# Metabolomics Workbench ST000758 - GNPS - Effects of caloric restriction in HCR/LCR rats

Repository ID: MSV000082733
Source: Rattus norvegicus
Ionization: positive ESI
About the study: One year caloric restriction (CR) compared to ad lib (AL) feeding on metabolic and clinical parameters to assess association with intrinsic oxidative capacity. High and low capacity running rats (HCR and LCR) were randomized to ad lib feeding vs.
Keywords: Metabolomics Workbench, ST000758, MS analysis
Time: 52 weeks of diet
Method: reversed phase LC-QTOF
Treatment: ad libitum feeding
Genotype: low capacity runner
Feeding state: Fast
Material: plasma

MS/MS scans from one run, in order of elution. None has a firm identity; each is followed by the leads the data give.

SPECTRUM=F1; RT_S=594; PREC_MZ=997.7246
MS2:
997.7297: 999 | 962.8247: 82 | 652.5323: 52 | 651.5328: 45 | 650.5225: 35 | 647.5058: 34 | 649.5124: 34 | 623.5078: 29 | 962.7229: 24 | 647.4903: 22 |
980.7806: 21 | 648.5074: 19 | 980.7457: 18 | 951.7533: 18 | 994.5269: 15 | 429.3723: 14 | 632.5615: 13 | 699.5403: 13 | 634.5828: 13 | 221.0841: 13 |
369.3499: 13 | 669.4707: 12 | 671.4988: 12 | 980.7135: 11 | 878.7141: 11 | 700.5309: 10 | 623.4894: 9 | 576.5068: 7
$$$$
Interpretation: Composition C65H98NaO6+; not identified further. This ion alone may not settle the call.

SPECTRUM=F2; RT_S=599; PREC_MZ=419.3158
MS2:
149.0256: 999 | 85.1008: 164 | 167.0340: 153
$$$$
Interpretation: Likely formula C26H42O4 ([M+H]+, ion C26H43O4+).

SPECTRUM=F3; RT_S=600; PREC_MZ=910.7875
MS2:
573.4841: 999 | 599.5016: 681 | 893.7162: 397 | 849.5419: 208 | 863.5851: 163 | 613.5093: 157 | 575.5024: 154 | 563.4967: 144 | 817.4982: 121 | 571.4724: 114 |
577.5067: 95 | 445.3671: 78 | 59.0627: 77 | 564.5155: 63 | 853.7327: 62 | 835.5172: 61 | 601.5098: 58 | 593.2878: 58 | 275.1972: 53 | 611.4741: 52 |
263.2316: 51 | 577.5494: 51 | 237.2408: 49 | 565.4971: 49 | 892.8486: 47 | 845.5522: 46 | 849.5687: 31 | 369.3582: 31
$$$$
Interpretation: Composition C58H104NO6+; not identified further.

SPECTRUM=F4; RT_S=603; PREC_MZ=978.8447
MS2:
978.8464: 999 precursor | 102.1289: 104 | 943.7827: 47 | 925.7933: 38 | 649.5089: 37 C42H67NO4+• | 943.8255: 36 | 961.8311: 28 | 625.5068: 23 C40H67NO4+• | 599.5079: 22 C39H67O4+ | 961.8058: 20 |
695.4992: 19 | 88.1132: 19 | 623.4971: 18 | 100.1130: 17 | 600.5015: 15 C38H66NO4+ | 673.4982: 13 | 918.7252: 11 | 925.7414: 10 | 625.5514: 9 | 600.5197: 9 C35H70NO6+ |
648.4977: 8 | 600.5328: 8 | 975.6439: 8 | 975.6793: 8 | 925.5331: 7 | 918.7059: 7 | 626.5337: 6 C37H72NO6+ | 623.4746: 6
$$$$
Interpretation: Best ion formula, uncertain: C63H112NO6+. Likely class: Glycerolipids.

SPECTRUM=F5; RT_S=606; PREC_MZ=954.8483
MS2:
954.8344: 999 | 102.1284: 153 | 925.7203: 67 | 937.7429: 51 | 650.5892: 32 C44H76NO2+ | 919.7970: 20 | 936.8502: 15 | 597.4800: 10 | 937.7891: 10 | 951.7800: 9 |
88.1129: 8 | 617.5844: 7 C41H77O3+ | 340.2948: 7 | 291.2271: 7 | 641.3018: 6 | 937.8502: 5 | 865.5573: 5
$$$$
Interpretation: Best ion formula, uncertain: C61H112NO6+.

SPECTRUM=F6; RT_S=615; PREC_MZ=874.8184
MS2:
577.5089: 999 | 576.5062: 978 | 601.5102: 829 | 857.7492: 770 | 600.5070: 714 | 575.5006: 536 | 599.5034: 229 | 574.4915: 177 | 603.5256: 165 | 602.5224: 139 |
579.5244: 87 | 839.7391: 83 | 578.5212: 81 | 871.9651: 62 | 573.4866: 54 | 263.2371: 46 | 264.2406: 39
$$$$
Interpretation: Best ion formula, uncertain: C56H108NO5+. This ion alone may not settle the call.

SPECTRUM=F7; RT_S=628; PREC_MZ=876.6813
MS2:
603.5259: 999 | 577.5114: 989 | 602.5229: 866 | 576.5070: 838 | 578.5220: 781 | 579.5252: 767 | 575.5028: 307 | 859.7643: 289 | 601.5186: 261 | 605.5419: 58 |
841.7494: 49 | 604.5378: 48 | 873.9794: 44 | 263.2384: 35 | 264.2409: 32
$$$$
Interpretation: Best ion formula, uncertain: C50H96NNaO7P+. This spectrum alone may not be enough to confirm it.

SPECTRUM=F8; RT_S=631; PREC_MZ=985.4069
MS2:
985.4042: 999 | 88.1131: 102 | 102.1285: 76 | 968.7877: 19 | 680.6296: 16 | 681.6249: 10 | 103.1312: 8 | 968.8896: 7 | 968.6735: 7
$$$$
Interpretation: Fragments with one fitting formula: 102.1285 C6H16N+, 88.1131 C5H14N+.
